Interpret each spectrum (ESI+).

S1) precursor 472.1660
71.0495 <4%>
73.0286 <4%>
83.0132 <4%>
85.0288 <3%>
88.9236 <3%>
101.0233 <35%> (C4H5O3+)
104.9499 <3%>
111.0078 <17%> (C5H3O3+)
115.0390 <5%> (C5H7O3+)
129.0184 <17%> (C5H5O4+)
129.0547 <13%> (C6H9O3+)
143.0334 <6%> (C6H7O4+)
157.0134 <23%> (C6H5O5+)
157.0500 <6%> (C7H9O4+)
159.0295 <5%> (C6H7O5+)
160.0751 <6%> (C10H10NO+)
161.0448 <4%>
171.0293 <21%> (C7H7O5+)
175.0235 <7%> (C6H7O6+)
175.0601 <13%> (C7H11O5+)
181.8918 <4%>
189.0391 <23%> (C7H9O6+)
203.0549 <69%> (C8H11O6+)
207.0512 <4%>
221.0651 <4%>
299.0403 <4%>
317.0499 <13%>
343.0668 <6%> (C14H15O10+)
345.0823 <5%> (C14H17O10+)
373.0771 <61%> (C15H17O11+)
388.7298 <4%>
391.0875 <100%> (C15H19O12+)
409.0999 <22%>
427.1079 <7%> (C15H23O14+)
447.3477 <6%>
472.1685 <29%> (C17H30NO14+ precursor)
Assignment: Likely formula C17H26O14 ([M+NH4]+, ion C17H30NO14+). Estimated probability 0.85. tR 157 s.

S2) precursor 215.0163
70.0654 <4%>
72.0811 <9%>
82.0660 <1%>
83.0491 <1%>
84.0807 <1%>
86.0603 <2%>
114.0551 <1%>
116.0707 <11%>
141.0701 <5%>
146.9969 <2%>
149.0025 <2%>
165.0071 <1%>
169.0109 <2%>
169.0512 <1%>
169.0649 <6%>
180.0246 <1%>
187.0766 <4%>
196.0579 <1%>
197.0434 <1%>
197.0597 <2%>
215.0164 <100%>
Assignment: Losses from the precursor: CH2O2 to 169.0109. tR 158 s.

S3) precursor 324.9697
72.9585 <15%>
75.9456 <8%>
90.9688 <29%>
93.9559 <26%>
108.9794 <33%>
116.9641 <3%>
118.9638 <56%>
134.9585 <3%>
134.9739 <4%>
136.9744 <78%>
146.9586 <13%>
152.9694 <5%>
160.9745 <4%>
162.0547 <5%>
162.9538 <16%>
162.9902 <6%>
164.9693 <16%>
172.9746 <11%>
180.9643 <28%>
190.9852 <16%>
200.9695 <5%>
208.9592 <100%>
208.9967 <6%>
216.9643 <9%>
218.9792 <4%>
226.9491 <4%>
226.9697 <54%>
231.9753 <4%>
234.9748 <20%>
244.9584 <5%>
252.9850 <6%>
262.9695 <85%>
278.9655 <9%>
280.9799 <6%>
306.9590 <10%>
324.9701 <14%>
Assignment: Likely inorganic or metal-containing ion. Estimated probability 0.80. tR 154 s.

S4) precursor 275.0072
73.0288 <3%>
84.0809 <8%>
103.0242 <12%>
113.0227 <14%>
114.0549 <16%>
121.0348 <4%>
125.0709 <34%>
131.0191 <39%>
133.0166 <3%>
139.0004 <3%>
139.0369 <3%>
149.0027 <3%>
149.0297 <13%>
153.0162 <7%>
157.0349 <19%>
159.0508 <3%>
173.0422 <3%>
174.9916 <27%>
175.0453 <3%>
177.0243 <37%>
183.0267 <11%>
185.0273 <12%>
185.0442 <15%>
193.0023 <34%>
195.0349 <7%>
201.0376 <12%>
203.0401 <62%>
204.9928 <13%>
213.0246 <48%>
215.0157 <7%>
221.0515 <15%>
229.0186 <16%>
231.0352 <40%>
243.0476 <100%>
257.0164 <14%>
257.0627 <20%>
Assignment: Likely metal adduct ion. A better scan would help confirm this. Estimated probability 0.87. tR 150 s.

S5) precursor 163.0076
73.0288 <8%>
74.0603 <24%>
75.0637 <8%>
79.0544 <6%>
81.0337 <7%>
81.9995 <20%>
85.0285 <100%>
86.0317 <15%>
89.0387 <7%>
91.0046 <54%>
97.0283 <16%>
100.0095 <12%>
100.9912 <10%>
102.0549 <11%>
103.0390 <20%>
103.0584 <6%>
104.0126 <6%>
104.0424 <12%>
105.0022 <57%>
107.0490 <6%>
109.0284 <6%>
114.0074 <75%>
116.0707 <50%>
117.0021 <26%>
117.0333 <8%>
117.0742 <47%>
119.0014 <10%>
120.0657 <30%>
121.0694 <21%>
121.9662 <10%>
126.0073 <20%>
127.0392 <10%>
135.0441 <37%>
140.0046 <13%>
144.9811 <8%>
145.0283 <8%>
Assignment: Losses from the precursor: CH2O2 to 117.0021. Low-mass fragments fit 103.0390 C4H7O3+, 97.0283 C5H5O2+, 89.0387 C7H5+, 85.0285 C4H5O2+, 81.0337 C5H5O+, 73.0288 C3H5O2+. tR 154 s.

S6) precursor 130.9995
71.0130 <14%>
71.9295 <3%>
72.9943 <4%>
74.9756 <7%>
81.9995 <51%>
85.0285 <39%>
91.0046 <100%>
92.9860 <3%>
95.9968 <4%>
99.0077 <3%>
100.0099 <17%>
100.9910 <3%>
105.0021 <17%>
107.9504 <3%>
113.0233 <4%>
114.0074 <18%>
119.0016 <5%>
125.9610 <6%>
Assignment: Low-mass fragments fit 71.0130 C3H3O2+. tR 156 s.

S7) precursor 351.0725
125.0210 <23%> (C4H6NaO3+)
142.9918 <3%>
146.0600 <3%>
146.9967 <3%>
149.0028 <4%>
161.0022 <7%>
163.0181 <4%>
173.0023 <9%>
185.0026 <2%>
185.0421 <10%> (C6H10NaO5+)
189.0192 <70%> (C5H10NaO4S+)
191.0128 <6%>
201.0373 <2%>
203.0521 <7%> (C6H12NaO6+)
207.0081 <3%>
219.0083 <12%>
233.0242 <2%>
235.0044 <3%>
253.0584 <3%>
277.0122 <3%>
287.0734 <53%> (C10H16NaO8+)
287.1168 <4%>
305.0077 <5%>
305.1281 <12%>
333.0585 <6%>
334.1553 <6%>
351.0722 <100%> (C11H20NaO9S+ precursor)
Assignment: Best ion formula, uncertain: C11H20NaO9S+. Estimated probability 0.70. tR 160 s.
Candidates for C11H20O9S [M+Na]+, with the chance of each: C[S+]([O-])CCC(OC1OC(CO)C(O)C(O)C1O)C(=O)O (in silico), p=11% | none of these, p=89%

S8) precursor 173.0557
98.0475 <2%>
99.0553 <36%> (C4H7N2O+)
119.0017 <4%>
127.0503 <100%> (C5H7N2O2+)
128.9859 <4%>
137.0348 <2%>
144.9809 <2%>
146.9965 <14%>
155.0452 <4%> (C6H7N2O3+)
162.9915 <5%>
165.0071 <6%>
173.0560 <23%> (C6H9N2O4+ precursor)
Assignment: Likely formula C6H8N2O4 ([M+H]+, ion C6H9N2O4+). Estimated probability 0.90. tR 154 s.

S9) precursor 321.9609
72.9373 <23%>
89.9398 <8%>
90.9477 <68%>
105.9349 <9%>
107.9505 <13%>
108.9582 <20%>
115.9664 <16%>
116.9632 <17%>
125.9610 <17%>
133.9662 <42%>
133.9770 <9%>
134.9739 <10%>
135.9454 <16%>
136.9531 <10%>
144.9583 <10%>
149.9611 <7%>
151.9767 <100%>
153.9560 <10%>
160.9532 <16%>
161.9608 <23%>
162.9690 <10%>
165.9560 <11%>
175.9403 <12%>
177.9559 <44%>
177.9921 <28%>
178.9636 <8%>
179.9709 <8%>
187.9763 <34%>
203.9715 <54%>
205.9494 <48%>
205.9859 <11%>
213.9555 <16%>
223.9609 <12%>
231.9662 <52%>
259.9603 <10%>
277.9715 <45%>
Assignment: Likely inorganic or metal-containing ion. Estimated probability 0.80. tR 153 s.

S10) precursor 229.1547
70.0654 <15%> (C4H8N+)
72.9374 <1%>
81.0337 <1%>
84.0809 <6%> (C5H10N+)
85.0286 <1%>
90.9477 <1%>
96.0808 <1%>
98.0600 <1%>
103.0239 <1%>
112.9669 <1%>
113.9637 <8%>
114.0550 <2%> (C5H8NO2+)
114.0914 <1%> (C6H12NO+)
116.0706 <1%>
116.9634 <2%>
124.0758 <3%> (C7H10NO+)
127.0387 <1%>
130.9775 <1%>
131.0190 <5%>
131.9743 <6%>
133.9771 <1%>
134.9739 <3%>
142.0863 <26%> (C7H12NO2+)
149.0297 <1%>
155.0534 <1%>
157.0346 <4%>
157.9894 <1%>
167.9736 <1%>
170.0816 <1%> (C8H12NO3+)
175.0449 <1%>
183.9692 <1%>
185.0297 <1%>
206.9584 <1%>
211.0775 <1%>
219.9672 <1%>
229.1548 <100%> (C11H21N2O3+ precursor)
Assignment: Best ion formula, uncertain: C11H21N2O3+. A better scan would help confirm this. Estimated probability 0.76. tR 152 s.
Candidates for C11H20N2O3 [M]+, with the chance of each: Tmap, CC(C(=O)N1CCCC1C(=O)[O-])[N+](C)(C)C, p=27% | none of these, p=73%

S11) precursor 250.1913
72.0810 <2%>
84.0809 <11%> (C5H10N+)
85.0284 <1%>
95.0492 <1%>
105.0335 <59%> (C7H5O+ benzoyl)
112.1121 <21%> (C7H14N+)
130.1226 <1%>
134.0601 <5%> (C8H8NO+ (*CNC(=O)c1ccccc1))
162.0916 <3%> (C10H12NO+ (*CCCNC(=O)c1ccccc1))
176.1071 <42%> (C11H14NO+ (*CCCCNC(=O)c1ccccc1))
177.0788 <2%>
186.0219 <3%>
193.1337 <4%> (C11H17N2O+ (*NCCCCNC(=O)c1ccccc1))
205.1339 <1%>
206.1174 <7%>
233.1650 <42%> (C14H21N2O+)
250.1913 <100%> (C14H24N3O+ precursor)
Assignment: Likely N-[4-(3-aminopropylamino)butyl]benzamide, NCCCNCCCCNC(=O)c1ccccc1 (C14H23N3O, [M+H]+). Estimated probability 0.75. tR 147 s.
Candidates for C14H23N3O [M+H]+, with the chance of each: N-[4-(3-aminopropylamino)butyl]benzamide, NCCCNCCCCNC(=O)c1ccccc1, p=75% | none of these, p=25%

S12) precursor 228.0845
80.0496 <6%> (C5H6N+)
97.0285 <2%> (C5H5O2+)
108.0445 <1%>
110.0600 <2%> (C6H8NO+)
111.9682 <2%>
112.0370 <3%> (C3H7NNaO2+)
119.0178 <2%>
126.0551 <3%> (C6H8NO2+)
129.9790 <1%>
136.0754 <1%>
138.0547 <3%> (C7H8NO2+)
138.0914 <3%>
139.0365 <2%> (C5H8NaO3+)
154.0499 <30%> (C7H8NO3+)
161.0464 <1%>
164.0705 <4%>
170.0351 <1%>
170.0519 <6%>
179.0388 <1%>
180.0650 <3%>
182.0795 <4%> (C7H13NNaO3+)
210.0743 <19%> (C8H13NNaO4+)
228.0847 <100%> (C8H15NNaO5+ precursor)
Assignment: Likely formula C8H15NO5 ([M+Na]+, ion C8H15NNaO5+). Estimated probability 0.73. tR 156 s.

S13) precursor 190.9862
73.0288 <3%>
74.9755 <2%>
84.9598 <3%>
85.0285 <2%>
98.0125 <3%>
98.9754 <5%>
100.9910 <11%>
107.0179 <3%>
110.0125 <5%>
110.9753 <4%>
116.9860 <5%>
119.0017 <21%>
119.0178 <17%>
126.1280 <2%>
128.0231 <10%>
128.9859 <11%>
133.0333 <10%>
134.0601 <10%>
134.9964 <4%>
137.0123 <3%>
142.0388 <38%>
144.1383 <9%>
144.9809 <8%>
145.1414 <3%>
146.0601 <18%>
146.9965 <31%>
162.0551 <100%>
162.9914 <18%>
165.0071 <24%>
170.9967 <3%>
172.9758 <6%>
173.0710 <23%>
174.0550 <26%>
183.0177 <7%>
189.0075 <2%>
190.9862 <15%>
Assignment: Likely calcium adduct ion: CaC4H7O6+. A better scan would help confirm this. Estimated probability 0.94. tR 159 s.

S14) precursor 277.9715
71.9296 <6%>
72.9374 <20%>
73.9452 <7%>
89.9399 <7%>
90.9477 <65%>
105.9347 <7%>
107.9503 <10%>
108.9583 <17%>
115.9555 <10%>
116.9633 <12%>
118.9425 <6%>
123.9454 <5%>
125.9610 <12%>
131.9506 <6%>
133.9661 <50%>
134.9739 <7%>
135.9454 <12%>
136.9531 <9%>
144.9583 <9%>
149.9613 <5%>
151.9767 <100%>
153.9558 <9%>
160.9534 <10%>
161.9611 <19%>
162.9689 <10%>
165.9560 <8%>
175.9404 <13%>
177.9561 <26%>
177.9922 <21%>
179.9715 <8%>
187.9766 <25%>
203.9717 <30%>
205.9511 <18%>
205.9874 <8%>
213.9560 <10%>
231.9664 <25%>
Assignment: Likely inorganic or metal-containing ion. Estimated probability 0.80. tR 152 s.

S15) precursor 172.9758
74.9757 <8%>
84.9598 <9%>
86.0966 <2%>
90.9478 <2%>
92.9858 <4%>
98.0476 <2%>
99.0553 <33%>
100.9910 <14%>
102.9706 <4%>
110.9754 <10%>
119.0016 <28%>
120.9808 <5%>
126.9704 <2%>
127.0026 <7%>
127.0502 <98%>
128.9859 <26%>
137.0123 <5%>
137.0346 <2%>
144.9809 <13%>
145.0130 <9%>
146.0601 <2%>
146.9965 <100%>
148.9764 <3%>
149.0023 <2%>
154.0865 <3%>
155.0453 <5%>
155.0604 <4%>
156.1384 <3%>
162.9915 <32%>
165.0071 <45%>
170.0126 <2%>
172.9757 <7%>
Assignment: Likely calcium adduct ion: CaC4H5O5+. Estimated probability 0.86. tR 164 s.

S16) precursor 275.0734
84.0808 <1%>
103.0240 <1%>
105.0217 <1%>
105.0700 <1%>
113.0235 <3%> (C5H5O3+)
114.0549 <4%>
116.0706 <1%>
123.0237 <1%>
125.0707 <3%>
131.0185 <1%>
133.0165 <3%>
139.0380 <1%>
141.0162 <1%>
149.0027 <2%>
149.0290 <1%>
151.0273 <1%>
153.0161 <1%> (C5H6NaO4+)
159.0321 <2%>
159.0916 <1%>
162.9920 <1%>
176.9968 <1%>
179.0145 <1%>
183.0264 <3%> (C6H8NaO5+)
185.0421 <3%> (C6H10NaO5+)
186.9818 <1%>
197.0055 <2%>
201.0376 <3%> (C6H10NaO6+)
203.0406 <1%>
204.9923 <7%>
213.0239 <1%>
215.0165 <2%> (C6H8NaO7+)
228.9938 <1%>
243.0474 <26%> (C8H12NaO7+)
257.0624 <7%> (C9H14NaO7+)
275.0738 <100%> (C9H16NaO8+ precursor)
Assignment: Best ion formula, uncertain: C9H16NaO8+. Estimated probability 0.87. tR 154 s.
Candidates for C9H16O8 [M+Na]+, with the chance of each: CCOC(=O)C(O)C(O)C(O)C(O)C(=O)OC, p=10% | none of these, p=90%

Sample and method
Source: Solanum lycopersicum
Mass spectrometer: Q Exactive
Study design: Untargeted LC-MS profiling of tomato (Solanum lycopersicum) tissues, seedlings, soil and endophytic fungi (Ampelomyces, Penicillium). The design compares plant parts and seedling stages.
Material: Seedling
Method: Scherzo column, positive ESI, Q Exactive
Time: 2 days post planting
Extract: methanol-water (1:1)
Project: Tomato Endophyte Positive Mode
Tags: Tomato, Endophyte
